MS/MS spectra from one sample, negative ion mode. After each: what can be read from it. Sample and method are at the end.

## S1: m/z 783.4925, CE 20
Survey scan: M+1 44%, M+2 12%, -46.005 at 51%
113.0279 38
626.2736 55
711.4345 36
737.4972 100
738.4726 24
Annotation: Ion formula probably C42H71O13-. This scan alone may not settle the call. Retention time: 3.0 min.

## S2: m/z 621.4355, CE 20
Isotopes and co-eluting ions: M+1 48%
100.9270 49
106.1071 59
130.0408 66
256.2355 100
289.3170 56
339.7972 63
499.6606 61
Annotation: Ion formula probably C36H61O8-. This scan alone may not settle the call. Some main peaks are unassigned, so the spectrum may be mixed. Retention time: 3.4 min.

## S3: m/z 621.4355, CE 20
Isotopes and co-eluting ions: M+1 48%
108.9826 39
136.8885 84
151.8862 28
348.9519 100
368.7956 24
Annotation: Ion formula probably C36H61O8-. This scan alone may not settle the call. Some main peaks are unassigned, so the spectrum may be mixed. Retention time: 3.4 min.

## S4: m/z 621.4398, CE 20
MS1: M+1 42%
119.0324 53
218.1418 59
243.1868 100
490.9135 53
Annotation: Ion formula probably C36H61O8-. This scan alone may not settle the call. Some main peaks are unassigned, so the spectrum may be mixed. Retention time: 3.4 min.

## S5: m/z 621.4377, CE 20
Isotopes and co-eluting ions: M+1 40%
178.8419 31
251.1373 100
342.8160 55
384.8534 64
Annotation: Ion formula probably C36H61O8-. This scan alone may not settle the call. Some main peaks are unassigned, so the spectrum may be mixed. Retention time: 3.4 min.

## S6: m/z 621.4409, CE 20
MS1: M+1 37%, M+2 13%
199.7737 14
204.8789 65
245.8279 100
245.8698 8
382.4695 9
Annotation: Ion formula probably C36H61O8-. This scan alone may not settle the call. Some main peaks are unassigned, so the spectrum may be mixed. Retention time: 3.5 min.

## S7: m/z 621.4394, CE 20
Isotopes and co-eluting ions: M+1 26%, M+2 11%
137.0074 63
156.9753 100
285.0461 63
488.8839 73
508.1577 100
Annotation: Ion formula probably C36H61O8-. This scan alone may not settle the call. Some main peaks are unassigned, so the spectrum may be mixed. Retention time: 3.5 min.

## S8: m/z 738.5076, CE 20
152.9964 12 C3H6O5P-
277.2249 5
279.2316 100 C18H31O2-
280.2229 10
280.2354 18
280.2547 16
738.5135 40 C41H73NO8P- precursor
Annotation: Likely formula C41H74NO8P ([M-H]-, ion C41H73NO8P-). Likely class: Glycerophospholipids. Retention time: 3.5 min.

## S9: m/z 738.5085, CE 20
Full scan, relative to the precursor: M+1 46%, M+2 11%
152.9957 7 C3H6O5P-
214.0544 5
277.2207 13 C18H29O2-
279.2338 100 C18H31O2-
280.2423 27
738.5049 25 C41H73NO8P- precursor
Annotation: Likely formula C41H74NO8P ([M-H]-, ion C41H73NO8P-). Likely class: Glycerophospholipids. Retention time: 3.5 min.

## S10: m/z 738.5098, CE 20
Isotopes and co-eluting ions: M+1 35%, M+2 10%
277.2201 17 C18H29O2-
279.2340 100 C18H31O2-
280.2415 16
738.5111 27 C41H73NO8P- precursor
Annotation: Likely formula C41H74NO8P ([M-H]-, ion C41H73NO8P-). Likely class: Glycerophospholipids. Retention time: 3.5 min.

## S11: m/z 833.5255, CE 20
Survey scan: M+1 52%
241.0131 11
255.2328 10 C16H31O2-
277.2176 9 C18H29O2-
279.2400 20
297.0411 7
297.0571 9
391.2251 18
553.2590 8
553.2902 14
833.5145 100 C43H78O13P- precursor
Annotation: Ion formula probably C43H78O13P-. Likely class: Glycerophospholipids. Retention time: 3.8 min.

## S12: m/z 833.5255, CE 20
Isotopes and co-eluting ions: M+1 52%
152.9984 10
223.0090 12 C6H7O9-
241.0162 16
255.2338 22 C16H31O2-
256.2495 5
277.2186 18 C18H29O2-
279.2333 41 C18H31O2-
391.2478 5
553.2829 10
833.5196 100 C43H78O13P- precursor
Annotation: Ion formula probably C43H78O13P-. Retention time: 3.8 min.

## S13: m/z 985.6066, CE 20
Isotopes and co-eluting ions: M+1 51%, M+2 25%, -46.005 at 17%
125.0222 25
205.9546 17
277.2138 22
279.2327 73 C18H31O2-
379.1259 34
397.1339 46
415.1227 12
415.1505 12
659.3738 24
939.5920 100 C51H88O13P- loss of CH2O2
Annotation: Ion formula probably C52H90O15P-. Retention time: 3.9 min.

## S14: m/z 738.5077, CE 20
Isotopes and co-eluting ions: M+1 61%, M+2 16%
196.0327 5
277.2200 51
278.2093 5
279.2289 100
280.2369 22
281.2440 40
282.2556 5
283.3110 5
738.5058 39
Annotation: Composition C41H73NO8P-; not identified further. Retention time: 4.1 min.

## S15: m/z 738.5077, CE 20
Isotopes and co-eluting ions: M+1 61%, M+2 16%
256.2404 13
277.2175 66 C18H29O2-
278.2154 12 C17H28NO2-
279.2303 100
279.2442 43
280.2426 31
281.2499 32 C18H33O2-
282.2541 16
476.2857 15
738.5087 19 C41H73NO8P- precursor
Annotation: Composition C41H73NO8P-; not identified further. Likely class: Glycerophospholipids. Retention time: 4.1 min.

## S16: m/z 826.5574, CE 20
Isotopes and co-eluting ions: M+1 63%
277.2193 58 C18H29O2-
279.2307 100 C18H31O2-
280.2327 46
281.2503 20 C18H33O2-
766.4908 67
766.5463 61
767.5485 20
767.5900 14
768.5584 21
826.5483 13
Annotation: Likely the lipid PC 36:4 (C44H80NO8P, [M+HCOO]-). Retention time: 4.1 min.

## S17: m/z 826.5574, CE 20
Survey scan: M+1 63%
134.0253 9 C7H4NO2-
237.9470 8
277.2185 17 C18H29O2-
279.2317 100 C18H31O2-
280.2285 35 C17H30NO2-
281.2469 22 C18H33O2-
766.5314 64
766.5740 23
767.6116 16
768.4666 15
Annotation: Likely the lipid PC 36:4 (C44H80NO8P, [M+HCOO]-). Retention time: 4.1 min.

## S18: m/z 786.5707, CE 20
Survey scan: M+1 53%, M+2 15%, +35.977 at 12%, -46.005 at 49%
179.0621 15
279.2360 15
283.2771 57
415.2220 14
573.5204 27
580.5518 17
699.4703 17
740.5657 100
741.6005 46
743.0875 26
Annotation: Losses from the precursor: CH2O2 to 740.5657. Retention time: 4.1 min.

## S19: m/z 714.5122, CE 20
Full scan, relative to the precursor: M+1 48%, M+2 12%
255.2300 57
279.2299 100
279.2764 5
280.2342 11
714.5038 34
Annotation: Composition C39H73NO8P-; not identified further. This scan alone may not settle the call. Some main peaks are unassigned, so the spectrum may be mixed. Retention time: 4.3 min.

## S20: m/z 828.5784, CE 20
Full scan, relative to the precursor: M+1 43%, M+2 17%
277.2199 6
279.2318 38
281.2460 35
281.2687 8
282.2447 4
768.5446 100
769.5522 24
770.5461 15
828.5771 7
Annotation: Composition C45H83NO10P-; not identified further. Some main peaks are unassigned, so the spectrum may be mixed. Retention time: 4.4 min.

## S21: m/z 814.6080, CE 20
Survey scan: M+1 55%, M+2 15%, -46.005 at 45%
101.0287 18
279.2332 20 C18H31O2-
311.2873 49
327.2834 12
352.3305 20
447.0479 16
606.5546 80 C38H72NO4-
727.5121 21
768.5923 100
814.5991 12 C45H84NO11- precursor
Annotation: Ion formula probably C45H84NO11-. Retention time: 4.5 min.

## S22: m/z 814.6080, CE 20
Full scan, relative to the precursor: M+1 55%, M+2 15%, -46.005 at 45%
278.2474 30 C18H32NO-
281.2964 100
311.3008 38
447.2848 29
588.5311 45
606.5564 41
728.5336 60 C40H74NO10- loss of C5H10O
768.5926 100
769.5953 56
770.5589 24
Annotation: Composition C45H84NO11-; not identified further. Likely class: Sphingolipids. Retention time: 4.5 min.

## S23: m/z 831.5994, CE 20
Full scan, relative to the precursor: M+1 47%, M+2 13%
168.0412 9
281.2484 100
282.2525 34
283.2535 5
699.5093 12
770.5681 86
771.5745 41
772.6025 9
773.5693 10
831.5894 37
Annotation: Likely the lipid PC 36:2 (C44H84NO8P, [M+HCOO]-). What was isolated is the M+1 isotope of that ion. Retention time: 4.5 min.

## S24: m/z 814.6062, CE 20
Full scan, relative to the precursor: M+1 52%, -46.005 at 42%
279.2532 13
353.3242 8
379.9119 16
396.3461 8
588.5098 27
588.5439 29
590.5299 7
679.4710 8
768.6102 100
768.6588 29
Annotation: Composition C45H84NO11-; not identified further. This scan alone may not settle the call. Retention time: 4.6 min.

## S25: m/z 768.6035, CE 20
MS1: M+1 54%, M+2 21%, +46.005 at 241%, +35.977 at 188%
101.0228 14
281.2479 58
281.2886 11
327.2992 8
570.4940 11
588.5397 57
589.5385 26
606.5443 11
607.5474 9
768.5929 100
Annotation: Losses from the precursor: C6H10O5 to 606.5443, C6H12O6 to 588.5397. Retention time: 4.6 min.

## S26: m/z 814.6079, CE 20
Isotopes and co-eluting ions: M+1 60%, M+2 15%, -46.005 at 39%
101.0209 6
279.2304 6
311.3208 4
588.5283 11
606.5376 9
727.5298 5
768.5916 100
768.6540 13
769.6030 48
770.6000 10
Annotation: Composition C45H84NO11-; not identified further. Retention time: 4.6 min.

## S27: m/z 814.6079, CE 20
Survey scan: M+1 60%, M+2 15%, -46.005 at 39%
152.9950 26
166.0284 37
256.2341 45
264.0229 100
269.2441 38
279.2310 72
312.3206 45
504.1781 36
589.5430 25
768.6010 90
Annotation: Composition C45H84NO11-; not identified further. This scan alone may not settle the call. Retention time: 4.6 min.

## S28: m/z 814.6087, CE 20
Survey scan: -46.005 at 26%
175.0377 26
277.2230 14
279.2300 45
279.8152 15
311.2917 17
588.5206 17 C34H70NO6-
589.5330 15 C42H69O-
768.6082 100 C44H82NO9- loss of CH2O2
769.5714 21
769.6152 31
Annotation: Ion formula probably C45H84NO11-. Retention time: 4.6 min.

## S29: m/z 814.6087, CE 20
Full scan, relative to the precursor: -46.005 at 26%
255.2287 22
269.2497 67 C17H33O2-
279.2280 22
283.2609 14
311.2987 100 C20H39O2-
415.2139 14 C24H31O6-
588.5247 14 C34H70NO6-
608.5629 14 C38H74NO4-
756.5432 13
757.5470 22 C42H77O11- loss of C3H7N
Annotation: Composition C45H84NO11-; not identified further. Likely class: Sphingolipids. This scan alone may not settle the call. Retention time: 4.6 min.

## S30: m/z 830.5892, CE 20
153.0976 5
224.0715 5
279.2291 23
281.2493 100 C18H33O2-
282.2536 21
530.1542 14
770.5723 81 C43H81NO8P- loss of C2H4O2
771.5946 25
772.5822 17 C43H83NO8P- loss of C2H2O2
830.5776 8
Annotation: Tentatively the lipid PC 36:2 (C44H84NO8P, [M+HCOO]-). Retention time: 4.6 min.

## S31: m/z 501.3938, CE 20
133.0296 59 C8H5O2-
148.0547 13
177.0213 20 C9H5O4-
178.0252 17
204.1166 14
388.2489 32
401.2601 17
486.3740 100
487.3762 55 C31H51O4- loss of CH2
501.4000 67 C32H53O4- precursor
Annotation: Likely formula C32H54O4 ([M-H]-, ion C32H53O4-). Likely class: Cinnamic acids and derivatives. Retention time: 4.8 min.
Candidates for C32H54O4 [M-H]-, with the chance of each: Docosyl trans-ferulate, CCCCCCCCCCCCCCCCCCCCCCOC(=O)C=Cc1ccc(O)c(OC)c1: 0.48; something else: 0.52

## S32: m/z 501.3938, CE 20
133.0309 52 C8H5O2-
134.0313 12
177.0174 44
275.1272 17 C16H19O4-
317.1827 23
415.2820 11 C26H39O4- loss of C6H14
486.3677 100
486.4947 10
486.9378 14
487.3816 39 C31H51O4- loss of CH2
Annotation: Likely formula C32H54O4 ([M-H]-, ion C32H53O4-). Retention time: 4.8 min.
Candidates for C32H54O4 [M-H]-, with the chance of each: Docosyl trans-ferulate, CCCCCCCCCCCCCCCCCCCCCCOC(=O)C=Cc1ccc(O)c(OC)c1: 0.39; something else: 0.61

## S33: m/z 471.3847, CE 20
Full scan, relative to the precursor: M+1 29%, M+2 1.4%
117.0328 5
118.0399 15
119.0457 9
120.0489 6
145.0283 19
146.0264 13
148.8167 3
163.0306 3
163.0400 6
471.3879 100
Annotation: Composition C31H51O3-; not identified further. This scan alone may not settle the call. Retention time: 4.9 min.

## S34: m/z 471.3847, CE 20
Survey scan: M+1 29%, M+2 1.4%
117.0336 5 C8H5O-
117.0406 3
117.1205 7
118.0469 4
119.0432 3
119.0521 4 C8H7O-
145.0317 33 C9H5O2-
163.0421 11 C9H7O3-
463.2173 3
471.3868 100 C31H51O3- precursor
Annotation: [M-H]- of C31H52O3; a weak lead is docosyl 3-(4-hydroxyphenyl)prop-2-enoate, CCCCCCCCCCCCCCCCCCCCCCOC(=O)C=Cc1ccc(O)cc1 or something close to it. Likely class: Cinnamic acids and derivatives. Retention time: 4.9 min.
Candidates for C31H52O3 [M-H]-, with the chance of each: docosyl 3-(4-hydroxyphenyl)prop-2-enoate, CCCCCCCCCCCCCCCCCCCCCCOC(=O)C=Cc1ccc(O)cc1: 0.68; something else: 0.32

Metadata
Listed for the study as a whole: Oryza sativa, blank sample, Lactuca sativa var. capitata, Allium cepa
Mass spectrometer: Waters Xevo G2 Q-Tof
Sample metadata: organism: Ananas comosus; tissue: pericarp
Study: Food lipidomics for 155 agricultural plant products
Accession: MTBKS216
